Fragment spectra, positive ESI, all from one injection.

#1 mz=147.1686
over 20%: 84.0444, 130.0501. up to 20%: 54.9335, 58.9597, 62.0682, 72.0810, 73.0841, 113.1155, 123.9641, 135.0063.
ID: The ion is C7H20N3+. What was isolated is the M+1 isotope of that ion. The spectrum may be mixed. Eluted at 587 s. Energy setting: 30.

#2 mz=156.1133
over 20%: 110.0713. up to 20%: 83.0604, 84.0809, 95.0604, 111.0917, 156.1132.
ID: Ion C7H14N3O+, likely [M+H]+ of C7H13N3O; structure open. The spectrum may be mixed. Eluted at 587 s. Energy setting: 30.
Annotated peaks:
- 95.0604 C5H7N2+ (loss of C2H7NO)
- 110.0713 C5H8N3+ (loss of C2H6O)
- 111.0917 C6H11N2+ (loss of CH3NO)
- 156.1132 precursor

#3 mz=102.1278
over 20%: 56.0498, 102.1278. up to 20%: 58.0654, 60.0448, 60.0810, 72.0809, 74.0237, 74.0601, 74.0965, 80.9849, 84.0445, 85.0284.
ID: Ion C6H16N+, likely [M+H]+ of C6H15N; structure open. The spectrum may be mixed. Eluted at 586 s. Energy setting: 30.

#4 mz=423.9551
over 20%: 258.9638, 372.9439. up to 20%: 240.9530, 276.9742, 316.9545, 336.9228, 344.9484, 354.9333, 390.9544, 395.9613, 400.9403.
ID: Likely inorganic or metal-containing ion. Eluted at 593 s. Energy setting: 30.

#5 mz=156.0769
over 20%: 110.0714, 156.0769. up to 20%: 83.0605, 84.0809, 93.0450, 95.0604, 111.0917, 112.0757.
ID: [M+H]+ of C6H9N3O2, probably histidine, NC(Cc1c[nH]cn1)C(=O)O. Likely class: Carboxylic acids and derivatives. Eluted at 585 s. Energy setting: 30.
Annotated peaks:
- 95.0604 C5H7N2+ (loss of CH3NO2)
- 110.0714 C5H8N3+ histidine immonium
- 156.0769 precursor
Candidates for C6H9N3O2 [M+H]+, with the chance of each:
- histidine, NC(Cc1c[nH]cn1)C(=O)O: 0.89
- other: 0.11

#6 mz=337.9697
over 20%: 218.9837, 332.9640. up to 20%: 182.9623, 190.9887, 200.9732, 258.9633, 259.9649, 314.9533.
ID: Likely inorganic or metal-containing ion. Eluted at 593 s. Energy setting: 30.

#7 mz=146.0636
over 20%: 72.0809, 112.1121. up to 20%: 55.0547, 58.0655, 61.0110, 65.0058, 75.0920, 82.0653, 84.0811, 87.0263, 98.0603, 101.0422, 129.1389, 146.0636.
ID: Ion C6H12NOS+, likely [M+H]+ of C6H11NOS; structure open. The spectrum may be mixed. Eluted at 588 s. Energy setting: 30.
Annotated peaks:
- 55.0547 C4H7+ (loss of C2H5NOS)
- 58.0655 C3H8N+ (loss of C3H4OS)
- 61.0110 C2H5S+ (loss of C4H7NO)
- 72.0809 C4H10N+ (loss of C2H2OS)
- 82.0653 C5H8N+ (loss of CH4OS)
- 98.0603 C5H8NO+ (loss of CH4S)
- 101.0422 C5H9S+ (loss of CH3NO)
- 146.0636 precursor
Candidates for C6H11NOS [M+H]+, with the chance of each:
- 2-propan-2-yl-1,3-thiazolidin-4-one, CC(C)C1NC(=O)CS1: 0.12
- 6,6-dimethylthiomorpholin-3-one, CC1(C)CNC(=O)CS1: 0.05
- 2-propyl-1,3-thiazolidin-4-one, CCCC1NC(=O)CS1: 0.04
- other: 0.79

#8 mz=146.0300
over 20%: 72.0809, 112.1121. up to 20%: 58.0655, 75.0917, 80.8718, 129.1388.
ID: Unknown. The spectrum may be mixed. Eluted at 590 s. Energy setting: 30.

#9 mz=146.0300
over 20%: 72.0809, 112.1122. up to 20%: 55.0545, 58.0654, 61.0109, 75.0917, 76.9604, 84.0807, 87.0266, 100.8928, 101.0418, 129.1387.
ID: No confident match or formula. The spectrum may be mixed. Eluted at 594 s. Energy setting: 30.

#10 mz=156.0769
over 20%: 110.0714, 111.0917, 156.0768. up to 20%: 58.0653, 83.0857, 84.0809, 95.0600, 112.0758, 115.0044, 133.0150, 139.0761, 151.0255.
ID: [M+H]+ of C6H9N3O2, probably histidine, NC(Cc1c[nH]cn1)C(=O)O. Eluted at 589 s. Energy setting: 30.

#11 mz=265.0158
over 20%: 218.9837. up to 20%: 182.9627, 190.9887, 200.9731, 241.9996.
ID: Likely metal adduct ion. Eluted at 589 s. Energy setting: 30.

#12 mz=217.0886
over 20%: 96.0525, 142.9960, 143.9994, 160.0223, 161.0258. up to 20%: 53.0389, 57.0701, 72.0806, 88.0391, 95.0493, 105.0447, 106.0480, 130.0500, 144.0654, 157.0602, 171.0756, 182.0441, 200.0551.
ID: Likely magnesium adduct ion: MgC4H16N3O4Na+. Eluted at 587 s. Energy setting: 30.

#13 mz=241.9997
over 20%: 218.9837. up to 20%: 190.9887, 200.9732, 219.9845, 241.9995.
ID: Likely inorganic or metal-containing ion. Eluted at 589 s. Energy setting: 30.

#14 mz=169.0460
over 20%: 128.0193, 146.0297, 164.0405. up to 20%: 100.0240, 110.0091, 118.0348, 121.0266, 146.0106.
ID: Likely magnesium adduct ion: MgC5H9N2O3+. Eluted at 593 s. Energy setting: 30.

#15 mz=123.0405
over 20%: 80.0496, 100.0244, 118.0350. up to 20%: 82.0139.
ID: Likely magnesium adduct ion: MgC4H7N2O+. Eluted at 593 s. Energy setting: 30.

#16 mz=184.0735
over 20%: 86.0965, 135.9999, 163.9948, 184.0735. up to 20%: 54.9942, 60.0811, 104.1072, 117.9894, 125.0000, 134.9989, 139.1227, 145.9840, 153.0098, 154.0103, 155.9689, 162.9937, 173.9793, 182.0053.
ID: The ion is C5H15NO4P+. Eluted at 593 s. Energy setting: 30.

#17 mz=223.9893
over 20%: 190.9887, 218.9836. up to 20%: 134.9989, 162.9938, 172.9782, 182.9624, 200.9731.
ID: Likely metal adduct ion. Eluted at 593 s. Energy setting: 30.

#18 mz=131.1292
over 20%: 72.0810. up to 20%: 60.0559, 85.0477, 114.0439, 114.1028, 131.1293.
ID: [M+H]+ of C5H14N4; best candidate, uncertain: Agmatine, N=C(N)NCCCCN. Eluted at 588 s. Energy setting: 30.
Annotated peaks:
- 72.0810 C4H10N+ (loss of CH5N3)
- 114.1028 C5H12N3+ (loss of NH3)
- 131.1293 precursor
Candidates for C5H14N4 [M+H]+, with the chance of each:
- Agmatine, N=C(N)NCCCCN: 0.57
- other: 0.43

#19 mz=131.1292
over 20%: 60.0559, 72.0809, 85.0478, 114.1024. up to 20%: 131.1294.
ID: [M+H]+ of C5H14N4; best candidate, uncertain: Agmatine, N=C(N)NCCCCN. Likely class: Organonitrogen compounds. Eluted at 584 s. Energy setting: 30.
Annotated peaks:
- 72.0809 C4H10N+ (loss of CH5N3)
- 114.1024 C5H12N3+ (loss of NH3)
- 131.1294 precursor
Candidates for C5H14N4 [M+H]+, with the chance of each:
- Agmatine, N=C(N)NCCCCN: 0.58
- other: 0.42

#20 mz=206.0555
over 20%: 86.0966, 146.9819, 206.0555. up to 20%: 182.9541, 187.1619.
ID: Ion C5H14NNaO4P+, likely [M+Na]+ of C5H14NO4P; structure open. Eluted at 583 s. Energy setting: 30.
Annotated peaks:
- 86.0966 C5H12N+ (loss of H2NaO4P)
- 146.9819 C2H5NaO4P+ (loss of C3H9N)
- 206.0555 precursor
Candidates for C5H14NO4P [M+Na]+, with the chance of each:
- Phosphocholine, C[N+](C)(C)CCOP(=O)([O-])O: 0.30
- other: 0.70

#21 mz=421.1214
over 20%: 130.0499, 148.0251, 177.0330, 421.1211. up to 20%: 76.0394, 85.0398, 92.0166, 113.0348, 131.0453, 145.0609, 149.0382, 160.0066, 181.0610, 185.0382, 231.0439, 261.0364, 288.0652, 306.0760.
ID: Candidate ion formulas, none certain: C15H25N4O6S2+ 0.61. The first would be C15H24N4O6S2 as [M+H]+. Under C15H25N4O6S2+: main product ions: 306.0760 C10H16N3O6S+, 288.0652 C10H14N3O5S+, 231.0439 C8H11N2O4S+, 181.0610 C8H9N2O3+, 160.0066 C5H6NO3S+, 145.0609 C5H9N2O3+, 131.0453 C4H7N2O3+, 130.0499 C5H8NO3+, 92.0166 C2H6NOS+, 85.0398 C3H5N2O+, 76.0394 C2H6NO2+. Eluted at 584 s. Energy setting: 30.

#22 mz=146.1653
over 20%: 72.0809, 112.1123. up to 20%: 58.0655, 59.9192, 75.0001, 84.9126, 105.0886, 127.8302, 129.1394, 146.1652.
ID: [M+H]+ of C7H19N3; best candidate, uncertain: spermidine, NCCCCNCCCN. Eluted at 592 s. Energy setting: 30.
Annotated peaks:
- 58.0655 C3H8N+ (loss of C4H12N2)
- 72.0809 C4H10N+ (loss of C3H10N2)
- 129.1394 C7H17N2+ (loss of NH3)
- 146.1652 precursor
Candidates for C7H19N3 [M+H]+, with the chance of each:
- spermidine, NCCCCNCCCN: 0.69
- other: 0.31

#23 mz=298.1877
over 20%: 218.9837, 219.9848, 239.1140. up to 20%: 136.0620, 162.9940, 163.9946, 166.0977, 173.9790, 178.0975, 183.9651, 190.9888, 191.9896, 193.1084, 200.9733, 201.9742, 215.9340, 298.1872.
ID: Tentative composition C13H24N5O3+. A better scan would help confirm this. Some main peaks are unassigned, so the spectrum may be mixed. Eluted at 589 s. Energy setting: 30.

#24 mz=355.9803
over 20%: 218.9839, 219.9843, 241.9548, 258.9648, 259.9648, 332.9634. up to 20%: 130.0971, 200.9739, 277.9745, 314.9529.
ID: Likely inorganic or metal-containing ion. Eluted at 590 s. Energy setting: 30.

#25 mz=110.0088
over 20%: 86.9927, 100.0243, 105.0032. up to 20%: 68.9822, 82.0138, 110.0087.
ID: Likely magnesium adduct ion: MgC3H4NO2+. Eluted at 589 s. Energy setting: 30.

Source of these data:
Source: Arabidopsis thaliana
Acquired on: Thermo Q Exactive HF hybrid Orbitrap
Method: HILIC amide, positive mode
Material: plant tissue
Title: Arabidopsis Nit1 knockout metabolomics
